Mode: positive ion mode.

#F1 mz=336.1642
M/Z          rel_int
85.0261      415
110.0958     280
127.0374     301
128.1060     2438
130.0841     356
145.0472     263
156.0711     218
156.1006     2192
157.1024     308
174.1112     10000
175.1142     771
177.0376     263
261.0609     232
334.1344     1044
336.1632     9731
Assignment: C14H26NO8+; most likely C14H25NO8 as [M+H]+. No structure assigned. Confidence 0.84. Retention 0.3 min.
Assigned peaks: 128.1060 = C7H14NO+; 156.1006 = C8H14NO2+; 174.1112 = C8H16NO3+; 336.1632 = C14H26NO8+ (precursor)

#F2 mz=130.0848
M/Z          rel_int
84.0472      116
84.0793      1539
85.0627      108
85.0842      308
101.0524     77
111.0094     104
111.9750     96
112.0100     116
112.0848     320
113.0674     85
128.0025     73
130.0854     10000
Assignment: Mass differences fit CH2O2 to 84.0793. Small ions: 84.0793 C5H10N+. Often a marker: 84.0793 (lysine or pipecolate immonium); isomers are possible. Retention 0.3 min.

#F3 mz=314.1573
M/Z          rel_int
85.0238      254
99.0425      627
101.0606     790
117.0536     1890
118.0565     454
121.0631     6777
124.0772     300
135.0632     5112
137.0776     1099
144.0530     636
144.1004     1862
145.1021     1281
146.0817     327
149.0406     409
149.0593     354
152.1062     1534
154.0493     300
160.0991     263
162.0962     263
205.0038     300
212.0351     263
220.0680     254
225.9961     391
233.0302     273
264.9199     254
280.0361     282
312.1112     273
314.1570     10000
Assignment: Best ion formula, uncertain: C15H24NO6+. This scan alone may not settle the call. Retention 0.3 min.

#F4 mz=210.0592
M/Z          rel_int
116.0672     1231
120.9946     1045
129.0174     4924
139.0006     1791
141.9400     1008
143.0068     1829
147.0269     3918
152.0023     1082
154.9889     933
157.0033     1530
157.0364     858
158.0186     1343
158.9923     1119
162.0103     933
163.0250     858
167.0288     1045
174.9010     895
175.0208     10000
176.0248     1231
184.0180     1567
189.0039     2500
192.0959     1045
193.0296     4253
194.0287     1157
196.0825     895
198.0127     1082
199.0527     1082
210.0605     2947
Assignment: The ion is C6H12NO7+. This scan alone may not settle the call. Retention 0.4 min.

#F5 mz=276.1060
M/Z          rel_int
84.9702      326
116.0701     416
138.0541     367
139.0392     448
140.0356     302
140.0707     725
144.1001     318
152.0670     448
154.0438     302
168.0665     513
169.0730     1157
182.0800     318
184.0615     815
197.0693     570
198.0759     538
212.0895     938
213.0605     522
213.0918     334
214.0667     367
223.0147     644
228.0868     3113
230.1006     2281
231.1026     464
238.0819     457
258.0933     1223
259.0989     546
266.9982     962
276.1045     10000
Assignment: Mass differences fit CH2O2 to 230.1006, CH2O2 + H2O to 212.0895. Small ions: 116.0701 C5H10NO2+. Retention 0.4 min.

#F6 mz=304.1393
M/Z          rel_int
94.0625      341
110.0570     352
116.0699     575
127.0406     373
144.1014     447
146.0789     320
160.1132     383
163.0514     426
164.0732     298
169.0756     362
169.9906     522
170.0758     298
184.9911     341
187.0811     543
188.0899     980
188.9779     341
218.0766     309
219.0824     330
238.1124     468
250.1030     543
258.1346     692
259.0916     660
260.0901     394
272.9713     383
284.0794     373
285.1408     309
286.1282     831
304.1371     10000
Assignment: Mass differences fit H2O to 286.1282, CH2O2 to 258.1346. Small ions: 116.0699 C5H10NO2+. Retention 0.4 min.

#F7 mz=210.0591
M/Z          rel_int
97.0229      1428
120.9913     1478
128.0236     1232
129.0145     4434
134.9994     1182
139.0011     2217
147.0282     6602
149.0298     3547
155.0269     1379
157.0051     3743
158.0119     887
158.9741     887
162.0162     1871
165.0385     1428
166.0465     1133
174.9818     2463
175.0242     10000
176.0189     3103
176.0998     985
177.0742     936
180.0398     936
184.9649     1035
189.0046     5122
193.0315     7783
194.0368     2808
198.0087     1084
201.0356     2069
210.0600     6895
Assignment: The ion is C6H12NO7+. This scan alone may not settle the call. Retention 0.4 min.

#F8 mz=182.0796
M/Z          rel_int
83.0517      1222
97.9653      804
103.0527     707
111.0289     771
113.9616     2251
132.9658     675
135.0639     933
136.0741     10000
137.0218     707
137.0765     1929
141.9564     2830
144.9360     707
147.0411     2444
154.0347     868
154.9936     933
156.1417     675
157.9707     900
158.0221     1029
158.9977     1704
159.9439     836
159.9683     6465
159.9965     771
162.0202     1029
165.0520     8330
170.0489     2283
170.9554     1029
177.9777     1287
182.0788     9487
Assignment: Mass differences fit NH3 to 165.0520, CH2O2 to 136.0741. Retention 0.4 min.

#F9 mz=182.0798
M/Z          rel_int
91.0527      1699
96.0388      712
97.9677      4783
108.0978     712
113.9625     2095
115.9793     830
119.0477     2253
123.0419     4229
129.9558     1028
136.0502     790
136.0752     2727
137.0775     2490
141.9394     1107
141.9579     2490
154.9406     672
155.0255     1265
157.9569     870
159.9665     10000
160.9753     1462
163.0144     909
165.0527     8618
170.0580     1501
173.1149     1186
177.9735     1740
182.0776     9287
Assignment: Mass differences fit NH3 to 165.0527, CH2O2 to 136.0752. Retention 0.4 min.

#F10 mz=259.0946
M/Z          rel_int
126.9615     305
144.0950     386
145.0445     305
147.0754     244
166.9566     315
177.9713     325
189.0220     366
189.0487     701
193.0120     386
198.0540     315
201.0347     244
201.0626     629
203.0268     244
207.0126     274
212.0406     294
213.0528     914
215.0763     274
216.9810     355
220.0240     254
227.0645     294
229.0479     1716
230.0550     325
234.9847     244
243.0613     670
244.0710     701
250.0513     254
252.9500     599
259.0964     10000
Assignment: The ion is C15H15O4+. This scan alone may not settle the call. Retention 0.4 min.

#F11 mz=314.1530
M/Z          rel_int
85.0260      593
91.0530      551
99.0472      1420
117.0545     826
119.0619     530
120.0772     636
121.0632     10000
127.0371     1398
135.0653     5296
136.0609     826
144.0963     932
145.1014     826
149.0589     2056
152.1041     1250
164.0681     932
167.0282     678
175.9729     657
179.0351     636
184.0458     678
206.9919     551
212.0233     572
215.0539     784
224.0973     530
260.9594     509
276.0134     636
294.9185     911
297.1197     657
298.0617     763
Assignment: Small ions: 145.1014 C11H13+, 117.0545 C5H9O3+. Retention 0.4 min.

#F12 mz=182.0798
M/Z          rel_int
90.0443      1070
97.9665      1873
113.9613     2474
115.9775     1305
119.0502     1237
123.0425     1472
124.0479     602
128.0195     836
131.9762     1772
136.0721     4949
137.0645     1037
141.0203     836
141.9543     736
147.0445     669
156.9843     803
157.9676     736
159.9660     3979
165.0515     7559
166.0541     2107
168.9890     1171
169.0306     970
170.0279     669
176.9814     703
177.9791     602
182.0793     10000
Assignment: Best ion formula, uncertain: C9H12NO3+. This scan alone may not settle the call. Retention 0.4 min.

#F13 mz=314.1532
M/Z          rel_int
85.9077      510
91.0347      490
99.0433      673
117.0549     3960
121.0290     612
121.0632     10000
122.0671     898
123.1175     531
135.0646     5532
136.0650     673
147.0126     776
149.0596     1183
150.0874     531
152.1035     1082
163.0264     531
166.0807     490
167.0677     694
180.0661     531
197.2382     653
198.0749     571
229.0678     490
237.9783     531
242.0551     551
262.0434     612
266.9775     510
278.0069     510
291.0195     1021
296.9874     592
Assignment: Small ions: 123.1175 C9H15+. Tentative formulas, best first: C14H24N3O3S+ (74% of fragment height). Retention 0.4 min.

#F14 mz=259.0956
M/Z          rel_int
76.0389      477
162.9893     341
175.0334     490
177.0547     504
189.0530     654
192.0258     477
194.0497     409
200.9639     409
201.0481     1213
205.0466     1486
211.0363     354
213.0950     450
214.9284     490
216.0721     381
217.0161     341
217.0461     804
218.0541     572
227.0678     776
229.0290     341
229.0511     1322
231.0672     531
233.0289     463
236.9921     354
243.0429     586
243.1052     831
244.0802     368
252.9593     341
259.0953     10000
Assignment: The ion is C15H15O4+. This scan alone may not settle the call. Retention 0.4 min.

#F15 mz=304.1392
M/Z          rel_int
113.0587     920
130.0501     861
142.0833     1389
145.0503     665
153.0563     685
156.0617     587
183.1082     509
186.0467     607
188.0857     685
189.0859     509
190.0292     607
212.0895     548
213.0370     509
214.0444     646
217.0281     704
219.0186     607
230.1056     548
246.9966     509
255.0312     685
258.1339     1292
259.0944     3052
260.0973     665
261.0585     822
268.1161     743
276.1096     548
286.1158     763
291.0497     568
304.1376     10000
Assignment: Mass differences fit C2H4 to 276.1096, 2 H2O to 268.1161, CH2O2 to 258.1339. Small ions: 130.0501 C5H8NO3+. Retention 0.4 min.

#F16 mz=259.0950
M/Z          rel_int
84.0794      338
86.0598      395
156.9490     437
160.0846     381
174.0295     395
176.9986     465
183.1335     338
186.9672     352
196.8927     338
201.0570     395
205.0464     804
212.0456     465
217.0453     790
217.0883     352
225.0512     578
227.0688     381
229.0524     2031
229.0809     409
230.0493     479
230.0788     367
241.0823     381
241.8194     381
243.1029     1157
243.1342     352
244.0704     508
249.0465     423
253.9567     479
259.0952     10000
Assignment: Mass differences fit CH4O to 227.0688. Small ions: 86.0598 C4H8NO+, 84.0794 C5H10N+. Often a marker: 84.0794 (lysine or pipecolate immonium); isomers are possible. Retention 0.5 min.

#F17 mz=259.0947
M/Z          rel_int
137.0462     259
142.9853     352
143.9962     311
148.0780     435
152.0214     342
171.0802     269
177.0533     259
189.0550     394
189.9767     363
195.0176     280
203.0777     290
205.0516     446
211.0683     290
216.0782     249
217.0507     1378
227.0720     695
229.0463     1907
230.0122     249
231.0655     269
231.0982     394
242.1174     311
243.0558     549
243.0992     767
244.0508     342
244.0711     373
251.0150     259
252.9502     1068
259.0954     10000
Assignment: The ion is C15H15O4+. This scan alone may not settle the call. Retention 0.5 min.

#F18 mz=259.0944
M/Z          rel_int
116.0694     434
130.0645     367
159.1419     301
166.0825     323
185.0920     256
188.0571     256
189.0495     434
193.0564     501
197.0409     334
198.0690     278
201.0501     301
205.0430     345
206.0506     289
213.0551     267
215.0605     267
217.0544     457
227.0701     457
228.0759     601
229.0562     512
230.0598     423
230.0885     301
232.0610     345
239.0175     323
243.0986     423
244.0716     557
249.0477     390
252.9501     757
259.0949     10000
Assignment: The ion is C15H15O4+. This scan alone may not settle the call. Retention 0.5 min.

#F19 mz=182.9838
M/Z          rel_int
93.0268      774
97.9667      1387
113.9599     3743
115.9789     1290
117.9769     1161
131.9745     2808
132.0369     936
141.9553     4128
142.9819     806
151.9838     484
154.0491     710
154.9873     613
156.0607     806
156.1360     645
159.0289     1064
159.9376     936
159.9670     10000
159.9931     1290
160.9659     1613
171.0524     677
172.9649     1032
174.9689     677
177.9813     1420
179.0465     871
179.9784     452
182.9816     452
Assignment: Reads as inorganic or metal-containing ion. Confidence 0.80. Retention 0.5 min.

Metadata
Sample origin: Citrus sinensis
Acquired on: maXis 4G
Preparation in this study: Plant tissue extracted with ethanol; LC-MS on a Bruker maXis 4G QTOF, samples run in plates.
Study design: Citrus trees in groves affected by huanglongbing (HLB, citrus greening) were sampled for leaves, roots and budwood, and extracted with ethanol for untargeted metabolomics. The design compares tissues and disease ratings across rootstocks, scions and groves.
This injection: material: Leaf; hlb disease rating: 3.5; strain: Temple; genotype: rootstock: Cleopatra Mandarin
Data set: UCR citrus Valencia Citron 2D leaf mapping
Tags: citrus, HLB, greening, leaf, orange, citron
